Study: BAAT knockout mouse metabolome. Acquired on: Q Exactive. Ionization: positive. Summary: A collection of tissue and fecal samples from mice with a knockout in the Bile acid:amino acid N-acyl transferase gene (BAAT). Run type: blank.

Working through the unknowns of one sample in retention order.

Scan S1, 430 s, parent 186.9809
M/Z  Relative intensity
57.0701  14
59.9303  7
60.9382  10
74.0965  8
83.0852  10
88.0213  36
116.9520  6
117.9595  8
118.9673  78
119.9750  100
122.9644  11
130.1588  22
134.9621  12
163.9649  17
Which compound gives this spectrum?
Likely inorganic or metal-containing ion. Estimated probability 0.80.

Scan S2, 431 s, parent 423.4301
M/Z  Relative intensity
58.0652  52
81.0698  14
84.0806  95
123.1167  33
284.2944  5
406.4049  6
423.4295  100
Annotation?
Assigned ions: 406.4049 C27H52NO+, 284.2944 C18H38NO+, 123.1167 C9H15+, 84.0806 C5H10N+, 81.0698 C6H9+, 58.0652 C3H8N+. [M+H]+ of C27H54N2O; probably N-(2,2,6,6-tetramethylpiperidin-4-yl)octadecanamide, CCCCCCCCCCCCCCCCCC(=O)NC1CC(C)(C)NC(C)(C)C1 or a near isomer. Class: Fatty Acyls. Estimated probability 0.78.
Structure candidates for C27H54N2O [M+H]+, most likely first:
N-(2,2,6,6-tetramethylpiperidin-4-yl)octadecanamide, CCCCCCCCCCCCCCCCCC(=O)NC1CC(C)(C)NC(C)(C)C1 (78%)
none of these (22%)

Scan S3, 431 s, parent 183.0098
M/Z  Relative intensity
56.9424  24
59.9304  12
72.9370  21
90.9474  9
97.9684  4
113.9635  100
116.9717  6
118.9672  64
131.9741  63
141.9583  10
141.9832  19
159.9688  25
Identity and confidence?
Likely inorganic or metal-containing ion. Estimated probability 0.80.

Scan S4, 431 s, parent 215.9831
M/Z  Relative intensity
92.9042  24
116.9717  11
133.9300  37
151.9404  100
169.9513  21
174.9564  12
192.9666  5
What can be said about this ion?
Likely inorganic or metal-containing ion. Estimated probability 0.80.

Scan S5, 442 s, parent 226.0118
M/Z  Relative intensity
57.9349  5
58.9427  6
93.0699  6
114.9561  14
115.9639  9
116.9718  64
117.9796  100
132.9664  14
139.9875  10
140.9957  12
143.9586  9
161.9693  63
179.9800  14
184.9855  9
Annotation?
Likely inorganic or metal-containing ion. Estimated probability 0.80.

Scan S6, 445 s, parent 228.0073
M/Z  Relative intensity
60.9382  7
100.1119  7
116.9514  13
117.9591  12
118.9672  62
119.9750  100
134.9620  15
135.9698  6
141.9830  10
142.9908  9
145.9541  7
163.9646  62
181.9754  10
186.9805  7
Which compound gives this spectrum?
Likely inorganic or metal-containing ion. Estimated probability 0.80.

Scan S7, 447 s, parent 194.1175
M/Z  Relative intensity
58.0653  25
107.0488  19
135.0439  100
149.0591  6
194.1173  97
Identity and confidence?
Precursor loses C3H9N to 135.0439. Fragments: 135.0439 C8H7O2+, 107.0488 C7H7O+, 58.0653 C3H8N+. [M]+ of C11H16NO2; best candidate, uncertain: (4-carboxyphenyl)methyl-trimethylazanium, C[N+](C)(C)Cc1ccc(C(=O)O)cc1. Estimated probability 0.57.
Structure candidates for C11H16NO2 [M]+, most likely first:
(4-carboxyphenyl)methyl-trimethylazanium, C[N+](C)(C)Cc1ccc(C(=O)O)cc1 (57%)
(3-carboxyphenyl)methyl-trimethylazanium, C[N+](C)(C)Cc1cccc(C(=O)O)c1 (6%)
none of these (37%)

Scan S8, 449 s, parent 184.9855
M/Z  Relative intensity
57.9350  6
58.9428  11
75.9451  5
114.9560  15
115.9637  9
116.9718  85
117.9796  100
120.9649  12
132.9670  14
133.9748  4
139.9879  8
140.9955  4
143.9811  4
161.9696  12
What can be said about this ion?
Likely inorganic or metal-containing ion. Estimated probability 0.80.

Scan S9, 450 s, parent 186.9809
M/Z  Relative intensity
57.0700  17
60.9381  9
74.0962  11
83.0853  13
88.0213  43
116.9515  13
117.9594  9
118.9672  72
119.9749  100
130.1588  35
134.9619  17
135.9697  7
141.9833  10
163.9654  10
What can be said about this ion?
Likely inorganic or metal-containing ion. Estimated probability 0.80.

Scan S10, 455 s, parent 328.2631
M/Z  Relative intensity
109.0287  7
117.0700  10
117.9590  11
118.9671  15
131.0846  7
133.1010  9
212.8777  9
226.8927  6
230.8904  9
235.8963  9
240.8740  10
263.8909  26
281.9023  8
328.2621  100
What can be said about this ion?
Best ion formula, uncertain: C22H34NO+. Another ion of the same compound would help confirm this.

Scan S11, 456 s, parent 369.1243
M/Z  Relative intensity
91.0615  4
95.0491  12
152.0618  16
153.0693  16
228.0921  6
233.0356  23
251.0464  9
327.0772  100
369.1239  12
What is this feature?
Precursor loses C3H6 to 327.0772. [M+H]+ of C21H21O4P; a weak lead is diphenyl (4-propan-2-ylphenyl) phosphate, CC(C)c1ccc(OP(=O)(Oc2ccccc2)Oc2ccccc2)cc1 or something close to it. Class: Organic phosphoric acids and derivatives. Estimated probability 0.51.
Structure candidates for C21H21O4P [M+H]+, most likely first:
2-Isopropylphenyl diphenyl phosphate, CC(C)c1ccccc1OP(=O)(Oc1ccccc1)Oc1ccccc1 (30%)
diphenyl (4-propan-2-ylphenyl) phosphate, CC(C)c1ccc(OP(=O)(Oc2ccccc2)Oc2ccccc2)cc1 (19%)
diphenyl (3-propan-2-ylphenyl) phosphate, CC(C)c1cccc(OP(=O)(Oc2ccccc2)Oc2ccccc2)c1 (3%)
none of these (48%)

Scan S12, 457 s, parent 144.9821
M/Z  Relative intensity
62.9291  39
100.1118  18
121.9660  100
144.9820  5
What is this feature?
Likely inorganic or metal-containing ion. Estimated probability 0.80.

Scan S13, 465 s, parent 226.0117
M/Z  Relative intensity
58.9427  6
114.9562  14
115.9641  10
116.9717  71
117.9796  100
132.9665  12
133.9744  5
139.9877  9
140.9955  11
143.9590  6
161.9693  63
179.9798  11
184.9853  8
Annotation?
Likely inorganic or metal-containing ion. Estimated probability 0.80.

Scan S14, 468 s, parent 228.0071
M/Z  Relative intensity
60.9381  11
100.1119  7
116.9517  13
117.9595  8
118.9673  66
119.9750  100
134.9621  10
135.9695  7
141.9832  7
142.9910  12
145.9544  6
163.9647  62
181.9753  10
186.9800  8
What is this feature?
Likely inorganic or metal-containing ion. Estimated probability 0.80.

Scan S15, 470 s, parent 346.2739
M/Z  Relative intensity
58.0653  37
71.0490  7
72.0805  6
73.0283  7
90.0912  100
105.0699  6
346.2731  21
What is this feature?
Tentatively the lipid NAE 20:5 (C22H35NO2, [M+H]+). This scan alone may not settle the call. Estimated probability 0.68.
